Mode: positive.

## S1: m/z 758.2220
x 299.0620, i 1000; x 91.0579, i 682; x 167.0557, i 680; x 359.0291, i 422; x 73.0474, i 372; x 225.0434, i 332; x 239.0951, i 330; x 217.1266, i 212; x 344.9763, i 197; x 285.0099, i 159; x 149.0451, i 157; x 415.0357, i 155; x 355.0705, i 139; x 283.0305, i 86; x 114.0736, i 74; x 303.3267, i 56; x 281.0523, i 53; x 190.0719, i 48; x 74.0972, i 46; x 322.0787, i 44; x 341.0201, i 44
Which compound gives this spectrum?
Likely siloxane background ion. Estimated probability 0.95. Observed at 12.6 min.

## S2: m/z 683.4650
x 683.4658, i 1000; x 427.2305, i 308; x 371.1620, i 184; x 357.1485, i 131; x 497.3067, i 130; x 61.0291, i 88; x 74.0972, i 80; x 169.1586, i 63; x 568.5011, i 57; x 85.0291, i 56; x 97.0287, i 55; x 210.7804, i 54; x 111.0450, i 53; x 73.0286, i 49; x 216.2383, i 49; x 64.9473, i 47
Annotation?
Low-mass fragments fit 97.0287 C5H5O2+, 85.0291 C4H5O2+, 73.0286 C3H5O2+. Observed at 12.0 min.

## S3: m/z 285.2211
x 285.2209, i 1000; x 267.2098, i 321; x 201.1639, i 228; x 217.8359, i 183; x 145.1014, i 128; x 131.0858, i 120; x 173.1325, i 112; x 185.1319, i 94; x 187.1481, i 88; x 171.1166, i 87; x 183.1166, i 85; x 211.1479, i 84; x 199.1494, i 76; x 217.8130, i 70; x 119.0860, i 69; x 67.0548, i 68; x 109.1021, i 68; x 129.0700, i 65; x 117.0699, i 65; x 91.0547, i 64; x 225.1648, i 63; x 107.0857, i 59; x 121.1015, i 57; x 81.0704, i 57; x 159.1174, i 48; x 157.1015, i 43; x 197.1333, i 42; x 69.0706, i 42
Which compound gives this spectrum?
The ion is C20H29O+. Estimated probability 1.00. Observed at 12.4 min.
Annotated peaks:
- 67.0548 C5H7+
- 69.0706 C5H9+
- 81.0704 C6H9+
- 91.0547 C7H7+
- 107.0857 C8H11+
- 109.1021 C8H13+
- 117.0699 C9H9+
- 119.0860 C9H11+
- 121.1015 C9H13+
- 129.0700 C10H9+
- 131.0858 C10H11+
- 145.1014 C11H13+
- 157.1015 C12H13+
- 159.1174 C12H15+
- 171.1166 C13H15+
- 173.1325 C13H17+
- 183.1166 C14H15+
- 187.1481 C14H19+ (loss of C6H10O)
- 197.1333 C15H17+ (loss of C5H12O)
- 199.1494 C15H19+ (loss of C5H10O)
- 201.1639 C15H21+ (loss of C5H8O)
- 211.1479 C16H19+ (loss of C4H10O)
- 225.1648 C17H21+ (loss of C3H8O)
- 285.2209 C20H29O+ (precursor)

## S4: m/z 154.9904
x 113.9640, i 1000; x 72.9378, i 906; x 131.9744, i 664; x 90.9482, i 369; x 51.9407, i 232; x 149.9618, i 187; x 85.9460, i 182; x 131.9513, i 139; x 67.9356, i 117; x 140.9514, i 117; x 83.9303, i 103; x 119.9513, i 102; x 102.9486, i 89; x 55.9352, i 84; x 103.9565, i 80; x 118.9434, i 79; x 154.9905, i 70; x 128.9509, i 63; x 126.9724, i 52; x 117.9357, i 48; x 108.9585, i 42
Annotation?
Likely inorganic or metal-containing ion. Estimated probability 0.80. Observed at 14.6 min.

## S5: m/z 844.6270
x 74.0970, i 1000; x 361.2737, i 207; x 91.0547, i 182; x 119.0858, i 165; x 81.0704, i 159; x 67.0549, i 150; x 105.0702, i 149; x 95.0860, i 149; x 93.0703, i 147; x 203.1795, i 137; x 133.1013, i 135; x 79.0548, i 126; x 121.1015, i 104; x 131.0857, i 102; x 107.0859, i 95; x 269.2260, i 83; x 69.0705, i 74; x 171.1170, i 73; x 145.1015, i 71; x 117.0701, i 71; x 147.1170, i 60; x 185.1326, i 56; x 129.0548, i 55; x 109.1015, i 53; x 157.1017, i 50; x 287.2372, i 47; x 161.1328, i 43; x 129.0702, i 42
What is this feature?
Low-mass fragments fit 171.1170 C13H15+, 147.1170 C11H15+, 145.1015 C11H13+, 133.1013 C10H13+, 131.0857 C10H11+, 129.0548 C6H9O3+, 121.1015 C9H13+, 119.0858 C9H11+, 117.0701 C9H9+, 109.1015 C8H13+, 107.0859 C8H11+, 105.0702 C8H9+, 95.0860 C7H11+, 93.0703 C7H9+, 91.0547 C7H7+, 81.0704 C6H9+, 79.0548 C6H7+, 74.0970 C4H12N+, 69.0705 C5H9+, 67.0549 C5H7+. Commonly read as 91.0547 (benzyl or tropylium), though other structures fit. Observed at 12.0 min.

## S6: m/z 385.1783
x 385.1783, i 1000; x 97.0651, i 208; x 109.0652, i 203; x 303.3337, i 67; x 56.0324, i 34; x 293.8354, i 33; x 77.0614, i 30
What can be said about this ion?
Low-mass fragments fit 109.0652 C7H9O+, 97.0651 C6H9O+. Observed at 13.4 min.

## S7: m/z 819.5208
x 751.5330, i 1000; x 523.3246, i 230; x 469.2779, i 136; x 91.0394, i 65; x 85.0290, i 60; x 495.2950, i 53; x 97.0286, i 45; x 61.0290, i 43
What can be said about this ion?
Low-mass fragments fit 91.0394 C3H7O3+, 85.0290 C4H5O2+. Observed at 13.3 min.

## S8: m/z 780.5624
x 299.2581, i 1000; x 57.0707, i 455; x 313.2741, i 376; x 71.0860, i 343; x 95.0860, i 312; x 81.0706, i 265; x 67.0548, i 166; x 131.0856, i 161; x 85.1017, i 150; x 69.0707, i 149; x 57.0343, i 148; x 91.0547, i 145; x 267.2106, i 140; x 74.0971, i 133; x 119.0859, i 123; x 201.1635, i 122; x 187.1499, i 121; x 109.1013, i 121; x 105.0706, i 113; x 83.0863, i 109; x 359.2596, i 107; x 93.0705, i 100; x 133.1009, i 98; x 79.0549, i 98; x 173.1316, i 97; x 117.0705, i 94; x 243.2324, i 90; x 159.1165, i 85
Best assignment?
Low-mass fragments fit 131.0856 C10H11+, 119.0859 C9H11+, 117.0705 C9H9+, 109.1013 C8H13+, 105.0706 C8H9+, 95.0860 C7H11+, 93.0705 C7H9+, 91.0547 C7H7+, 85.1017 C6H13+, 79.0549 C6H7+, 74.0971 C4H12N+, 71.0860 C5H11+, 67.0548 C5H7+. Observed at 12.1 min.

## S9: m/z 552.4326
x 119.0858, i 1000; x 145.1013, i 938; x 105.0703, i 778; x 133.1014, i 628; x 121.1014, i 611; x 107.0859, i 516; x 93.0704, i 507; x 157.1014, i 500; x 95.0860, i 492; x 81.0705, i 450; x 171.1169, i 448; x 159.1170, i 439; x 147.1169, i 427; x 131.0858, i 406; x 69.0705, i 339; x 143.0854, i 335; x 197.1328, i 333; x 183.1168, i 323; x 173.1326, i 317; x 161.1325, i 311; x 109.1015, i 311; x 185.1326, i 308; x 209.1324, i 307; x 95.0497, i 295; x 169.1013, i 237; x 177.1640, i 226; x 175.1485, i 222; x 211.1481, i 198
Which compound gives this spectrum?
Low-mass fragments fit 173.1326 C13H17+, 171.1169 C13H15+, 169.1013 C13H13+, 161.1325 C12H17+, 159.1170 C12H15+, 157.1014 C12H13+, 147.1169 C11H15+, 145.1013 C11H13+, 133.1014 C10H13+, 131.0858 C10H11+, 121.1014 C9H13+, 119.0858 C9H11+, 109.1015 C8H13+, 107.0859 C8H11+, 105.0703 C8H9+, 95.0860 C7H11+, 95.0497 C6H7O+, 93.0704 C7H9+, 81.0705 C6H9+, 69.0705 C5H9+. Observed at 13.8 min.

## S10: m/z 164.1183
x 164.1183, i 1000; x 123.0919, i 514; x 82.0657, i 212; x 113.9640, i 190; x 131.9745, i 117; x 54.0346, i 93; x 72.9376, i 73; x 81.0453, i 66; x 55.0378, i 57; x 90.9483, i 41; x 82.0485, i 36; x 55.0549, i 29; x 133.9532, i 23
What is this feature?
Best ion formula, uncertain: C9H14N3+. This spectrum alone may not be enough to confirm it. Estimated probability 0.84. Observed at 14.1 min.
Annotated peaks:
- 54.0346 C3H4N+
- 55.0549 C4H7+
- 81.0453 C4H5N2+ (loss of C5H9N)
- 82.0657 C5H8N+ (loss of C4H6N2)
- 123.0919 C7H11N2+ (loss of C2H3N)
- 164.1183 C9H14N3+ (precursor)

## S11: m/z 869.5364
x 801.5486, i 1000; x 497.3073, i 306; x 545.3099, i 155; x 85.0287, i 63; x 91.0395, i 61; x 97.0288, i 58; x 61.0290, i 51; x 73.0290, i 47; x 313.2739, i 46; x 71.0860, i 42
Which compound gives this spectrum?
Low-mass fragments fit 97.0288 C5H5O2+, 91.0395 C3H7O3+, 85.0287 C4H5O2+, 61.0290 C2H5O2+. Observed at 13.0 min.

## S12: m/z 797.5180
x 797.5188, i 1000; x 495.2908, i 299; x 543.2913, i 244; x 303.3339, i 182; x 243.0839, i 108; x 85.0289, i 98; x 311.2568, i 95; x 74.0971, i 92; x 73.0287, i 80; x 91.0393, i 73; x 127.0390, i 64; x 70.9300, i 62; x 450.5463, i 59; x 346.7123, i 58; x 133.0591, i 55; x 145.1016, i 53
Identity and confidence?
Low-mass fragments fit 145.1016 C11H13+, 127.0390 C6H7O3+, 91.0393 C3H7O3+, 85.0289 C4H5O2+, 74.0971 C4H12N+, 73.0287 C3H5O2+. Observed at 12.0 min.

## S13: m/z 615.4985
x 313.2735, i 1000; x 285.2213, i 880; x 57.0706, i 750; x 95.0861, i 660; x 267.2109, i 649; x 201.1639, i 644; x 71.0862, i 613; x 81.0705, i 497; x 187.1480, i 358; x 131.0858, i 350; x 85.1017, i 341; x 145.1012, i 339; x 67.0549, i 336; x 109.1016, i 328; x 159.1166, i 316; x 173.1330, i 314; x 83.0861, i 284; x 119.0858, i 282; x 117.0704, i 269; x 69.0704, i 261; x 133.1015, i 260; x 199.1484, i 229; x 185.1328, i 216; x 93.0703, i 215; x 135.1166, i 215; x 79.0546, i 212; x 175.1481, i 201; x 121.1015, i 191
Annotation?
The ion is C39H67O5+. Estimated probability 0.99. Observed at 12.3 min.
Annotated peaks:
- 57.0706 C4H9+
- 67.0549 C5H7+
- 69.0704 C5H9+
- 71.0862 C5H11+
- 79.0546 C6H7+
- 81.0705 C6H9+
- 83.0861 C6H11+
- 85.1017 C6H13+
- 93.0703 C7H9+
- 95.0861 C7H11+
- 109.1016 C8H13+
- 117.0704 C9H9+
- 119.0858 C9H11+
- 121.1015 C9H13+
- 131.0858 C10H11+
- 133.1015 C10H13+
- 135.1166 C10H15+
- 145.1012 C11H13+
- 159.1166 C12H15+
- 173.1330 C13H17+
- 175.1481 C13H19+
- 185.1328 C14H17+
- 187.1480 C14H19+
- 199.1484 C15H19+
- 201.1639 C15H21+
- 267.2109 C20H27+
- 285.2213 C20H29O+

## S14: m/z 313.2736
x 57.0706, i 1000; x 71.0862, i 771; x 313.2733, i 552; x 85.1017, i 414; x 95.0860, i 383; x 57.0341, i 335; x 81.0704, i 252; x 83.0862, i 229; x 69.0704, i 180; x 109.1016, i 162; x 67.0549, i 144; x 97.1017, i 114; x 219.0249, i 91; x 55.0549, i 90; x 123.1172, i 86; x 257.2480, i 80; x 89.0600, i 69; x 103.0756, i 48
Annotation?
Probably MG 16:0, C19H38O4, as [M+H-H2O]+. Estimated probability 0.84. Observed at 12.3 min.
Annotated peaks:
- 55.0549 C4H7+
- 57.0341 C3H5O+
- 57.0706 C4H9+
- 67.0549 C5H7+
- 69.0704 C5H9+
- 71.0862 C5H11+
- 81.0704 C6H9+
- 83.0862 C6H11+
- 85.1017 C6H13+
- 95.0860 C7H11+
- 97.1017 C7H13+
- 103.0756 C5H11O2+
- 109.1016 C8H13+
- 123.1172 C9H15+
- 257.2480 C16H33O2+ (loss of C3H4O)
- 313.2733 C19H37O3+ (precursor)

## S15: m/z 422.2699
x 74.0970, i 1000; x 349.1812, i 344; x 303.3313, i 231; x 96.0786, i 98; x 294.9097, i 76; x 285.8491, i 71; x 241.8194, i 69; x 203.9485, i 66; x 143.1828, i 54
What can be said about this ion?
Low-mass fragments fit 74.0970 C4H12N+. Ranked ion formulas (unconfirmed): C27H36NO3+ (43% of fragment height). Observed at 13.3 min.

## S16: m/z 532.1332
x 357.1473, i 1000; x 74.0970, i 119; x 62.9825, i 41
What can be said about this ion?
Low-mass fragments fit 74.0970 C4H12N+. Ranked ion formulas (unconfirmed): C26H27N3NaO4S2+ (75% of fragment height). Observed at 12.2 min.

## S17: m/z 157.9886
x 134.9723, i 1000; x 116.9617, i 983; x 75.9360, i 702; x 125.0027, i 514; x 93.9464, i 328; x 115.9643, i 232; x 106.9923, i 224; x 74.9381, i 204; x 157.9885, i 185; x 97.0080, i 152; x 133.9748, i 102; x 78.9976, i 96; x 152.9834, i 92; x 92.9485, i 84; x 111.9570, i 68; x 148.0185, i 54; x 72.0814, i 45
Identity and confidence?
Likely inorganic or metal-containing ion. Estimated probability 0.80. Observed at 14.0 min.

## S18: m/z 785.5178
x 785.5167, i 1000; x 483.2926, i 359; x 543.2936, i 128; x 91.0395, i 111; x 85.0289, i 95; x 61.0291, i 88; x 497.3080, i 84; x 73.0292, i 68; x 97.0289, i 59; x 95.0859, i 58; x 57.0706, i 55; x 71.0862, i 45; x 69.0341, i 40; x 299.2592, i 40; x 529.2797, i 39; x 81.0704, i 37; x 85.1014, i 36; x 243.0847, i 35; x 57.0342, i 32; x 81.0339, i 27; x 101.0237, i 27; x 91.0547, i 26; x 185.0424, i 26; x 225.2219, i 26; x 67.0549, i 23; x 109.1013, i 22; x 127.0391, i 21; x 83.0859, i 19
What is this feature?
Low-mass fragments fit 127.0391 C6H7O3+, 109.1013 C8H13+, 101.0237 C4H5O3+, 97.0289 C5H5O2+, 95.0859 C7H11+, 91.0547 C7H7+, 91.0395 C3H7O3+, 85.1014 C6H13+, 85.0289 C4H5O2+, 83.0859 C6H11+, 81.0704 C6H9+, 81.0339 C5H5O+, 69.0341 C4H5O+. Observed at 12.0 min.

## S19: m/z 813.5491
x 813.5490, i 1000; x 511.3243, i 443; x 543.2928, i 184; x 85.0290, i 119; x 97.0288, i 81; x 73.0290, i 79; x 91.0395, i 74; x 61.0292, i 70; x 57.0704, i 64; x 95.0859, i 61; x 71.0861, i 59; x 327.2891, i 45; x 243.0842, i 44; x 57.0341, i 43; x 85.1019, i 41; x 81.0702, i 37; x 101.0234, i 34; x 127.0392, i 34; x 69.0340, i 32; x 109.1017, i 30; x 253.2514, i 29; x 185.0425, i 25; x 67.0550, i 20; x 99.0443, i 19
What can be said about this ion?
Low-mass fragments fit 127.0392 C6H7O3+, 109.1017 C8H13+, 101.0234 C4H5O3+, 97.0288 C5H5O2+, 95.0859 C7H11+, 91.0395 C3H7O3+, 85.0290 C4H5O2+, 81.0702 C6H9+, 73.0290 C3H5O2+, 71.0861 C5H11+, 69.0340 C4H5O+, 57.0704 C4H9+, 57.0341 C3H5O+. Observed at 12.8 min.

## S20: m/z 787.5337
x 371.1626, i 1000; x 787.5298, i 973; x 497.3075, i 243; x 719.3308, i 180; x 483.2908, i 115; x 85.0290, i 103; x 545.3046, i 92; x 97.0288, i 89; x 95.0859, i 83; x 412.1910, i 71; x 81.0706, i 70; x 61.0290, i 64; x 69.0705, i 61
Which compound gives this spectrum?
Low-mass fragments fit 97.0288 C5H5O2+, 95.0859 C7H11+, 85.0290 C4H5O2+, 81.0706 C6H9+, 69.0705 C5H9+, 61.0290 C2H5O2+. Observed at 12.6 min.

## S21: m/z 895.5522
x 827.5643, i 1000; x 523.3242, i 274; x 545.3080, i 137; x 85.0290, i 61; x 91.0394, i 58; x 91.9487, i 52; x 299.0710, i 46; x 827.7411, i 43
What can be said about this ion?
Low-mass fragments fit 91.0394 C3H7O3+, 85.0290 C4H5O2+. Observed at 13.0 min.

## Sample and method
Source given for the study: environmental samples
Acquired on: Q Exactive HF
Preparation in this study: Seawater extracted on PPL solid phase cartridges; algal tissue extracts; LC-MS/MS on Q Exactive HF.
Material: algal tissue extract
Setting: kelp forest site 2
Title: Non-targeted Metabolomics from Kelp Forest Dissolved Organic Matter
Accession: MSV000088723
